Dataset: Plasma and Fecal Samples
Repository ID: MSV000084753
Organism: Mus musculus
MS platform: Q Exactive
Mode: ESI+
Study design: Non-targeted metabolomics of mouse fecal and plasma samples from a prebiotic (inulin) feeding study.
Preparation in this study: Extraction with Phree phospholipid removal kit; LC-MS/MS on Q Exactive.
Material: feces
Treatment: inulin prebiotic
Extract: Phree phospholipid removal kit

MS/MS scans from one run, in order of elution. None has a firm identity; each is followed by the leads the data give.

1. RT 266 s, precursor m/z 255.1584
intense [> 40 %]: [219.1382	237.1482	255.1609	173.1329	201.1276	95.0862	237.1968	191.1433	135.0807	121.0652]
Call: Precursor loses H2O to 237.1482, 2 H2O to 219.1382, 3 H2O to 201.1276, CH2O2 + H2O to 191.1433. By mass alone: 135.0807 C9H11O+, 121.0652 C8H9O+, 95.0862 C7H11+.

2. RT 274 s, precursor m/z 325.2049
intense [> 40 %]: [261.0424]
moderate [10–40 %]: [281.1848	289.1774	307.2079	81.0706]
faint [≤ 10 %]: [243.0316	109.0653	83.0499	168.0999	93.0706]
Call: By mass alone: 109.0653 C7H9O+, 93.0706 C7H9+, 83.0499 C5H7O+, 81.0706 C6H9+.

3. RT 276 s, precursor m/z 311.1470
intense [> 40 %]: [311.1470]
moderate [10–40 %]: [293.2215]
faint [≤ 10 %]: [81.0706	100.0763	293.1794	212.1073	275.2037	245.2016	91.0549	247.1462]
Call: By mass alone: 100.0763 C5H10NO+, 91.0549 C7H7+, 81.0706 C6H9+. Often a marker: 91.0549 (benzyl or tropylium); isomers are possible.

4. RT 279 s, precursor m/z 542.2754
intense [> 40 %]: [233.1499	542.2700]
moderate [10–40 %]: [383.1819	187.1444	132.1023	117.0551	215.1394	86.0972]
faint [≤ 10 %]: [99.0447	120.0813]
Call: C25H40N3O10+; most likely C25H39N3O10 as [M+H]+. No structure assigned.
Fragment ions: m/z 86.0972 C5H12N+; m/z 99.0447 C5H7O2+; m/z 117.0551 C5H9O3+; m/z 120.0813 C8H10N+; m/z 132.1023 C6H14NO2+; m/z 187.1444 C9H19N2O2+; m/z 215.1394 C10H19N2O3+; m/z 233.1499 C10H21N2O4+; m/z 383.1819 C18H27N2O7+; m/z 542.2700 C25H40N3O10+ (precursor)

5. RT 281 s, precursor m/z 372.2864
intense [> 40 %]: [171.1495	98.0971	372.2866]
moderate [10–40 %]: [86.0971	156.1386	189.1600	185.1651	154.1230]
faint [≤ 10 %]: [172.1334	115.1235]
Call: Ranked ion formulas (unconfirmed): C19H38N3O4+ (score 0.51, explains 91%). Top candidate: [M+H]+ of C19H37N3O4. Under C19H38N3O4+: fragment formulas: 189.1600 C9H21N2O2+, 185.1651 C10H21N2O+, 172.1334 C9H18NO2+, 171.1495 C9H19N2O+, 156.1386 C9H18NO+, 154.1230 C9H16NO+, 115.1235 C6H15N2+, 98.0971 C6H12N+, 86.0971 C5H12N+.

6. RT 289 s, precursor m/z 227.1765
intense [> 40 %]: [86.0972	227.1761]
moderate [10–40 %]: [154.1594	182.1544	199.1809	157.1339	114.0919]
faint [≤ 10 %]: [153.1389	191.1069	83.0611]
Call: C12H23N2O2+; most likely C12H22N2O2 as [M+H]+. No structure assigned. Class: Carboxylic acids and derivatives.
Possible structures for C12H22N2O2 [M+H]+ (probability): Cyclo(L-leucyl-leucyl), CC(C)CC1NC(=O)C(CC(C)C)NC1=O (0.44); Cyclo-(Leu-Ile), CCC(C)C1N=C(O)C(CC(C)C)N=C1O (0.10); cyclo(L-isoleucyl-isoleucyl), CCC(C)C1NC(=O)C(C(C)CC)NC1=O (0.06); not listed (0.40)
Fragment ions: m/z 83.0611 C4H7N2+; m/z 86.0972 C5H12N+; m/z 114.0919 C6H12NO+; m/z 153.1389 C9H17N2+ (loss of C3H6O2); m/z 154.1594 C10H20N+ (loss of C2H3NO2); m/z 157.1339 C8H17N2O+ (loss of C4H6O); m/z 182.1544 C11H20NO+ (loss of CH3NO); m/z 199.1809 C11H23N2O+ (loss of CO); m/z 227.1761 C12H23N2O2+ (precursor)

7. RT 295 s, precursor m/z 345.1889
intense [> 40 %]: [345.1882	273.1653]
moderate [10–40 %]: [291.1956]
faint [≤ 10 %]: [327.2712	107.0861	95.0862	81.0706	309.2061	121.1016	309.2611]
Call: Tentative composition C15H30NaO7+. This ion alone may not settle the call.

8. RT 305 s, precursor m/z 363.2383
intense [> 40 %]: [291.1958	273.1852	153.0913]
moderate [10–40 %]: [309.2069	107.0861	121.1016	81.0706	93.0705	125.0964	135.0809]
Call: Precursor loses 3 H2O to 309.2069. By mass alone: 135.0809 C9H11O+, 125.0964 C8H13O+, 121.1016 C9H13+, 107.0861 C8H11+, 93.0705 C7H9+, 81.0706 C6H9+.

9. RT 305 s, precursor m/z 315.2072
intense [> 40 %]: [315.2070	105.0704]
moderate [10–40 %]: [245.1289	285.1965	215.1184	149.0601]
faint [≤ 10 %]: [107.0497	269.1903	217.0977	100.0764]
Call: Tentative composition C19H27N2O2+. The call may need more than this one scan.
Fragment ions: m/z 100.0764 C5H10NO+; m/z 105.0704 C8H9+; m/z 107.0497 C7H7O+; m/z 149.0601 C9H9O2+; m/z 215.1184 C13H15N2O+; m/z 217.0977 C12H13N2O2+ (loss of C7H14); m/z 245.1289 C14H17N2O2+ (loss of C5H10); m/z 285.1965 C18H25N2O+ (loss of CH2O); m/z 315.2070 C19H27N2O2+ (precursor)

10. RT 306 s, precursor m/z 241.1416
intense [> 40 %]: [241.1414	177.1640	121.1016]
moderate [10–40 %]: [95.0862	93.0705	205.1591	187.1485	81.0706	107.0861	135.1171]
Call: No annotation.

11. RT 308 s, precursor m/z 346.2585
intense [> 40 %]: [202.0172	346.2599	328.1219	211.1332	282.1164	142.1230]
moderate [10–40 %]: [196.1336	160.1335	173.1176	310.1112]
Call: Ion formula C18H36NO5+; adduct and structure open. This scan alone may not settle the call. Some main peaks are unassigned, so the spectrum may be mixed.

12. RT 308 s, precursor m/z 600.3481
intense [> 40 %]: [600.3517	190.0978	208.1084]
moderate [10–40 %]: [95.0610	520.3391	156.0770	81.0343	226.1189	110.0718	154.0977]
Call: By mass alone: 156.0770 C6H10N3O2+, 154.0977 C7H12N3O+, 95.0610 C5H7N2+, 81.0343 C5H5O+. Ranked ion formulas (unconfirmed): C29H50N3O10+ (score 0.18, explains 100%).

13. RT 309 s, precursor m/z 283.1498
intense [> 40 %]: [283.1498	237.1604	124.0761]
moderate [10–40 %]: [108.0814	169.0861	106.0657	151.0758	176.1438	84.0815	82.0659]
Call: By mass alone: 124.0761 C7H10NO+, 108.0814 C7H10N+, 106.0657 C7H8N+, 84.0815 C5H10N+, 82.0659 C5H8N+. Often a marker: 84.0815 (lysine or pipecolate immonium); isomers are possible.

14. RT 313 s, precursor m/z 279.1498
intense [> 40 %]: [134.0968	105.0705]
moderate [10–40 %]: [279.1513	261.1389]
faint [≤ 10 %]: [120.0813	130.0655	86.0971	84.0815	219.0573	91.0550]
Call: Likely 1-(1H-indol-3-yl)-2-(2-phenylethylamino)ethanone, O=C(CNCCc1ccccc1)c1c[nH]c2ccccc12 (C18H18N2O, [M+H]+). Class: Indoles and derivatives.
Possible structures for C18H18N2O [M+H]+ (probability): 1-(1H-indol-3-yl)-2-(2-phenylethylamino)ethanone, O=C(CNCCc1ccccc1)c1c[nH]c2ccccc12 (0.73); not listed (0.27)
Fragment ions: m/z 84.0815 C5H10N+; m/z 86.0971 C5H12N+; m/z 91.0550 C7H7+ benzyl/tropylium; m/z 105.0705 C8H9+ from *CCc1ccccc1; m/z 120.0813 C8H10N+; m/z 130.0655 C9H8N+ indolylmethyl (quinolinium); m/z 134.0968 C9H12N+ from *CNCCc1ccccc1; m/z 261.1389 C18H17N2+ (loss of H2O); m/z 279.1513 C18H19N2O+ (precursor)

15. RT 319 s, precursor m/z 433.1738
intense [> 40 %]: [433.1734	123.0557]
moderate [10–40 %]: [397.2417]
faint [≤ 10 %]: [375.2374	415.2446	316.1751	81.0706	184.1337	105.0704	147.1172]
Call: Tentatively COc1cc(C=CC(=O)NCCCCNC(=O)C=Cc2ccc(O)cc2)ccc1O (C23H26N2O5, [M+Na]+). Class: Cinnamic acids and derivatives. This ion alone may not settle the call.
Fragment ions: m/z 81.0706 C6H9+; m/z 105.0704 C8H9+; m/z 123.0557 C6H7N2O+; m/z 147.1172 C11H15+; m/z 184.1337 C10H18NO2+; m/z 433.1734 C23H26N2NaO5+ (precursor)
